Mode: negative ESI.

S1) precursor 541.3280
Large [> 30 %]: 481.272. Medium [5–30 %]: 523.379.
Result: Ranked ion formulas (unconfirmed): C31H45N2O6- 0.47. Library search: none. RT 84.9 min. CE 35.

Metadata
Listed for the study as a whole: Petroselinum crispum, blank sample
Mass spectrometer: LTQ-FT (Thermo Fisher Scientific)
This injection: cultivar: Paramount; treatment: greenhouse grown, 15N labeled; organism: Petroselinum crispum; tissue: shoot
Study: LC-MS analysis of parsley
